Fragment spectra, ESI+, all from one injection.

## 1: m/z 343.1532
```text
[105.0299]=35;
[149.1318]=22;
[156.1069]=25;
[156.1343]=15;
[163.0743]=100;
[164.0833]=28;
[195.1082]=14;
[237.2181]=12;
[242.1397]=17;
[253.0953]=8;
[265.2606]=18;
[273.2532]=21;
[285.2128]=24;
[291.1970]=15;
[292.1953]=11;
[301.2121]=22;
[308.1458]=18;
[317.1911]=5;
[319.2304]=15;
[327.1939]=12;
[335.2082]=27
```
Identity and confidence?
[M+H]+ of C20H22O5; best candidate, uncertain: Di(propylene glycol) dibenzoate, CC(COCC(C)OC(=O)c1ccccc1)OC(=O)c1ccccc1. Much of the strong signal is not assigned to this ion. RT 444 s.

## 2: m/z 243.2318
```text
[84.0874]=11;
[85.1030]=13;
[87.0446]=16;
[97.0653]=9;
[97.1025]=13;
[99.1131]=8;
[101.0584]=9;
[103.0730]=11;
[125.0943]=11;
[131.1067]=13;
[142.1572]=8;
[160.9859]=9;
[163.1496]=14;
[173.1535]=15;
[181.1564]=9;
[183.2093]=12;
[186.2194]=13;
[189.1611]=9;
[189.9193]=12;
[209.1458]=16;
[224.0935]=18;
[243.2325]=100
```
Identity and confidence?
Best ion formula, uncertain: C15H31O2+. A better scan would help confirm this. RT 445 s.

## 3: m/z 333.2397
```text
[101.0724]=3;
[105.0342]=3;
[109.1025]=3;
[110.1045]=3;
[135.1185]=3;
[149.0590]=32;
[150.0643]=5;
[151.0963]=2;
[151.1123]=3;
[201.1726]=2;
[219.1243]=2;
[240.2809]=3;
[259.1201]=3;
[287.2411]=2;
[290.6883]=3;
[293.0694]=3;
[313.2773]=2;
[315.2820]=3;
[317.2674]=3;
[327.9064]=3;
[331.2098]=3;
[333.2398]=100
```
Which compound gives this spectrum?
Best ion formula, uncertain: C19H34NaO3+. This ion alone may not settle the call. RT 446 s.

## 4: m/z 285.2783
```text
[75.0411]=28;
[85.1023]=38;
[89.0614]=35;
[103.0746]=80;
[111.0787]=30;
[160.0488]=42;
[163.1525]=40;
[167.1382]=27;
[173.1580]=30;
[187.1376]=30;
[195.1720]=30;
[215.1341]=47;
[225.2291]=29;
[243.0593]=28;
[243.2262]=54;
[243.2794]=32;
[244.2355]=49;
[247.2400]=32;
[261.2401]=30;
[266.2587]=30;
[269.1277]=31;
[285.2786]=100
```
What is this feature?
Best ion formula, uncertain: C18H37O2+. Much of the strong signal is not assigned to this ion. RT 451 s.

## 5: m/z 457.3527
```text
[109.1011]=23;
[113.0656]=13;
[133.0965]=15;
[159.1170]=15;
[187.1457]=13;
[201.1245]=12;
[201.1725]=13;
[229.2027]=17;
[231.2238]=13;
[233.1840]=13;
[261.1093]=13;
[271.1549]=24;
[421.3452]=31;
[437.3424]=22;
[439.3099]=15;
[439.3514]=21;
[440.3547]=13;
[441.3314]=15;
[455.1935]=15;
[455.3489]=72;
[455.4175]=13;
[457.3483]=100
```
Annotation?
The ion is C24H50NaO6+. This ion alone may not settle the call. Much of the strong signal is not assigned to this ion. RT 451 s.

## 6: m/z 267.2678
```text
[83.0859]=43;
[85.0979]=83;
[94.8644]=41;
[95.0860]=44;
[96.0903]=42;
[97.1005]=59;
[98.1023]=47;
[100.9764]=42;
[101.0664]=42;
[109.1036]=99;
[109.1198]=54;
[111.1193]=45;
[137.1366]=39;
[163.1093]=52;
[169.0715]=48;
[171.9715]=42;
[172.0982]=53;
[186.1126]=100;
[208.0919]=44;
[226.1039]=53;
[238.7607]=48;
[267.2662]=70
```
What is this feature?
The ion is C18H35O+. A better scan would help confirm this. Much of the strong signal is not assigned to this ion. RT 451 s.

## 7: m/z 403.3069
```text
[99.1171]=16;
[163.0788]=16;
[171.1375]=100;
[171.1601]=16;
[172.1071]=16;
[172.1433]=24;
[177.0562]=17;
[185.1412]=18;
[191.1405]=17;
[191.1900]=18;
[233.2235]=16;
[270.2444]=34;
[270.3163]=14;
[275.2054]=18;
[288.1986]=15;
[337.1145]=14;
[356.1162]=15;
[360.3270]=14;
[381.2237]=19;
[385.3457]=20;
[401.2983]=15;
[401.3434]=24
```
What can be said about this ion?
[M+H]+ of C22H42O6; a weak lead is Triethylene glycol bis(2-ethylhexanoate), CCCCC(CC)C(=O)OCCOCCOCCOC(=O)C(CC)CCCC or something close to it. Much of the strong signal is not assigned to this ion. RT 454 s.

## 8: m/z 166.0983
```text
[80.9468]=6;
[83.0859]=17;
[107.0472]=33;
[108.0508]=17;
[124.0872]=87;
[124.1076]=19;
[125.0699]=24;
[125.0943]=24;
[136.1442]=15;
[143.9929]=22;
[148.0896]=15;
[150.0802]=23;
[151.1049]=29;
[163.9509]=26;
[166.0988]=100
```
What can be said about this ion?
Ion C8H12N3O+, likely [M+H]+ of C8H11N3O; structure open. A better scan would help confirm this. (p = 0.82). RT 454 s.
Annotated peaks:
166.0988 C8H12N3O+ (precursor)
125.0699 C6H9N2O+ loss of C2H3N
124.0872 C6H10N3+ loss of C2H2O
83.0859 C6H11+ loss of C2HN3O

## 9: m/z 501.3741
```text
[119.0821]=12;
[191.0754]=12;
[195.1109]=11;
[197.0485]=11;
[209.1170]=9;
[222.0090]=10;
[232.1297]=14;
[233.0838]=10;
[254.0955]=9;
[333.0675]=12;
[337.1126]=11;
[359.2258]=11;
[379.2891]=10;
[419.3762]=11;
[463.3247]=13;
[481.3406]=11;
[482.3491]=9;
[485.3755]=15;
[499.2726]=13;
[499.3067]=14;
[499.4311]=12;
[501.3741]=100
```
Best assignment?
Best ion formula, uncertain: C26H54NaO7+. This ion alone may not settle the call. RT 454 s.

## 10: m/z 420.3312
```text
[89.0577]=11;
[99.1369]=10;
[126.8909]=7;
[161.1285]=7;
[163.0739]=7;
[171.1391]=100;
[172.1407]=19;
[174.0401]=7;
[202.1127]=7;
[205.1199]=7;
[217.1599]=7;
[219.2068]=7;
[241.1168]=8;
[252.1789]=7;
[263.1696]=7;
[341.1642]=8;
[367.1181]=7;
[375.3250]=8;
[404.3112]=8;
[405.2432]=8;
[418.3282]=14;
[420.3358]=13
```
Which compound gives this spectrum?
[M+NH4]+ of C22H42O6; a weak lead is Triethylene glycol bis(2-ethylhexanoate), CCCCC(CC)C(=O)OCCOCCOCCOC(=O)C(CC)CCCC or something close to it. (p = 0.57). RT 456 s.
Annotated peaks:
420.3358 C22H46NO6+ (precursor)
252.1789 C11H26NO5+
217.1599 C15H21O+
171.1391 C10H19O2+
Candidates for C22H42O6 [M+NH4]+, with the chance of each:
Triethylene glycol bis(2-ethylhexanoate), CCCCC(CC)C(=O)OCCOCCOCCOC(=O)C(CC)CCCC, p=0.43
not listed, p=0.57

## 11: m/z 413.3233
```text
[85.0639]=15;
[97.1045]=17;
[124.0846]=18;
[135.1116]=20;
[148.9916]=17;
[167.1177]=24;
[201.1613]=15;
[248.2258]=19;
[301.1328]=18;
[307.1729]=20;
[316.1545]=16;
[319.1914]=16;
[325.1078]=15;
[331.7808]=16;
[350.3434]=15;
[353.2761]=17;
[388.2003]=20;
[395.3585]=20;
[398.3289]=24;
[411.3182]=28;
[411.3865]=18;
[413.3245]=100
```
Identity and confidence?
Best ion formula, uncertain: C22H46NaO5+. This ion alone may not settle the call. Much of the strong signal is not assigned to this ion. RT 456 s.

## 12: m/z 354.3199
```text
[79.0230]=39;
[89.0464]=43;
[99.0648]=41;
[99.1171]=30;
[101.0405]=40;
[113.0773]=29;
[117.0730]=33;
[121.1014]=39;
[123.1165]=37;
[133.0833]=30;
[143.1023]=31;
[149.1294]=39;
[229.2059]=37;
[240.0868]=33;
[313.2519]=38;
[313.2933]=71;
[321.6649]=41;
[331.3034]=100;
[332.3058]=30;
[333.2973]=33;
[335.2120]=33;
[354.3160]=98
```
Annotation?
Low-mass fragments fit 121.1014 C9H13+, 99.1171 C7H15+. No confident formula. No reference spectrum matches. RT 458 s.

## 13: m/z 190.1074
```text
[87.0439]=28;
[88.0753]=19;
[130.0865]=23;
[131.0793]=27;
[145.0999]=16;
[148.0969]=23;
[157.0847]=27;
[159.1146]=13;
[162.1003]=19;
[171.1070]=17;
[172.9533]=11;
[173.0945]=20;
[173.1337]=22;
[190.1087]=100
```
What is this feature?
Best ion formula, uncertain: C8H16NO4+. RT 462 s.

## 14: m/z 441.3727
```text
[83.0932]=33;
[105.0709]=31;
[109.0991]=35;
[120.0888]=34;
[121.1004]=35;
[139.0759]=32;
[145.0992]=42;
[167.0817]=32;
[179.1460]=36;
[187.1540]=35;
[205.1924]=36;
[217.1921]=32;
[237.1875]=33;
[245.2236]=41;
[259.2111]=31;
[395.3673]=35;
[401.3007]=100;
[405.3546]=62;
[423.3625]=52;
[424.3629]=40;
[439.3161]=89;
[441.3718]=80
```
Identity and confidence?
Best ion formula, uncertain: C30H49O2+. Much of the strong signal is not assigned to this ion. RT 464 s.

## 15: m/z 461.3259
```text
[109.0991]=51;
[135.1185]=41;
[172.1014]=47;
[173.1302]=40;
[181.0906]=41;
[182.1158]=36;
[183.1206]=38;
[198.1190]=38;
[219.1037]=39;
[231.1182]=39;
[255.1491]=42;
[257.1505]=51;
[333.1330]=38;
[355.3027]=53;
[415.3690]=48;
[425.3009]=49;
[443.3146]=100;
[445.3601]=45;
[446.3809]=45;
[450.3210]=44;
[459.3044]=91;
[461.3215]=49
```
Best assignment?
Best ion formula, uncertain: C28H45O5+. Much of the strong signal is not assigned to this ion. RT 464 s.

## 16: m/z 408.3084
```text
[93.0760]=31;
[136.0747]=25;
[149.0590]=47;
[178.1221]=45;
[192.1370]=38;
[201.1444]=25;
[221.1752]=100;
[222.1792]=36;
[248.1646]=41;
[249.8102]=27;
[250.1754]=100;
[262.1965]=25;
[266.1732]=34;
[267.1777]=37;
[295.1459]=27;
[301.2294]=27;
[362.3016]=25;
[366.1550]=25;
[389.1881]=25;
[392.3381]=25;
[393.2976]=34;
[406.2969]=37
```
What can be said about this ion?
Precursor loses CH2O2 to 362.3016. No confident formula. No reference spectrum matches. RT 464 s.

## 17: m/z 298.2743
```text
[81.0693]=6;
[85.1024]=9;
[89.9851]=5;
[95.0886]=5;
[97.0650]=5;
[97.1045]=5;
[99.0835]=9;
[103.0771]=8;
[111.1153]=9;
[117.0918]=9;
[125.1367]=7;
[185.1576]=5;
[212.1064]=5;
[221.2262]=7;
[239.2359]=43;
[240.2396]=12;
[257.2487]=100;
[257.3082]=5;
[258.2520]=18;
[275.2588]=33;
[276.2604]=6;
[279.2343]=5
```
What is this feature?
Best ion formula, uncertain: C18H36NO2+. A better scan would help confirm this. (p = 0.86). RT 466 s.
Annotated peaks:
257.2487 C16H33O2+ loss of C2H3N
239.2359 C16H31O+ loss of C2H5NO
221.2262 C16H29+ loss of C2H7NO2
117.0918 C6H13O2+
97.0650 C6H9O+
85.1024 C6H13+
81.0693 C6H9+

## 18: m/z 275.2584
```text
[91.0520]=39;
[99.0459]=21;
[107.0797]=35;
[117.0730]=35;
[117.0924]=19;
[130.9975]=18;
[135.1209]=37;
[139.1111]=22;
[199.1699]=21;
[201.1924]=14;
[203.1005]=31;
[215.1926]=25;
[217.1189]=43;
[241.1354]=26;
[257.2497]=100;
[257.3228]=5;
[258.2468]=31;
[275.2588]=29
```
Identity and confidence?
Best ion formula, uncertain: C16H35O3+. A better scan would help confirm this. Much of the strong signal is not assigned to this ion. RT 466 s.

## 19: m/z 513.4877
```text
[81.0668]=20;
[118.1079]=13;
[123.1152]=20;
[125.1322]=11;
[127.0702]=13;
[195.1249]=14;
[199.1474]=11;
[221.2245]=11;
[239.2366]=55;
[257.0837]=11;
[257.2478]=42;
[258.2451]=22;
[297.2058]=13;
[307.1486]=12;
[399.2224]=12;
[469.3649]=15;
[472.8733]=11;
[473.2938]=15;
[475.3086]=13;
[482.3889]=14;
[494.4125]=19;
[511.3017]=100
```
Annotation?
The ion is C32H65O4+. A better scan would help confirm this. Much of the strong signal is not assigned to this ion. RT 466 s.

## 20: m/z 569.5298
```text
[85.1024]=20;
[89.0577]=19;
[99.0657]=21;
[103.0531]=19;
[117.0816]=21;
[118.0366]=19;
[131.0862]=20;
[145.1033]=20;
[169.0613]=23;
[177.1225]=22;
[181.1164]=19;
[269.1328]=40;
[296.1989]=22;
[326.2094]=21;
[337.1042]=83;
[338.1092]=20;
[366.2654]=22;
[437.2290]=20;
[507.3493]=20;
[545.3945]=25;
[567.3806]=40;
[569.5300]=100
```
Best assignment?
Low-mass fragments fit 131.0862 C10H11+, 85.1024 C6H13+. No confident formula. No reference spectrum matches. RT 467 s.

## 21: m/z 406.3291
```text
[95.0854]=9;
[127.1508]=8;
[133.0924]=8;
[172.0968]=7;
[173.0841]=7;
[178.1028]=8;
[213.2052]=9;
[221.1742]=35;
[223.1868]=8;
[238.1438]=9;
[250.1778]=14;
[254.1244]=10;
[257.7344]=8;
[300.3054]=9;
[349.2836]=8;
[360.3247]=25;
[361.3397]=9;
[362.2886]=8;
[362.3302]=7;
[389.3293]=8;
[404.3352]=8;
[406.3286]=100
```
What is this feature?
The ion is C23H45NNaO3+. This ion alone may not settle the call. RT 470 s.

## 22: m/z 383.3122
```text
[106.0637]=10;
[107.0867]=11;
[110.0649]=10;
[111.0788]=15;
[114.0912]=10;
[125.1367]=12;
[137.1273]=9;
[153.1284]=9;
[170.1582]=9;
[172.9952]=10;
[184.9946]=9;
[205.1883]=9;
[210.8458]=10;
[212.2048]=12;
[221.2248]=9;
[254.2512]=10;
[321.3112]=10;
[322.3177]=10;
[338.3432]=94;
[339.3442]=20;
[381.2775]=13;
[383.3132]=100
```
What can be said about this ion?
Low-mass fragments fit 107.0867 C8H11+. No confident formula. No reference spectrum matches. RT 470 s.

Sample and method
Organism or sample type: Homo sapiens
Mass spectrometer: maXis (Bruker Daltonics maXis series)
Preparation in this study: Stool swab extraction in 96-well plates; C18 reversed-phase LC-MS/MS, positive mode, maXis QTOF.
This injection: material: human stool
Title: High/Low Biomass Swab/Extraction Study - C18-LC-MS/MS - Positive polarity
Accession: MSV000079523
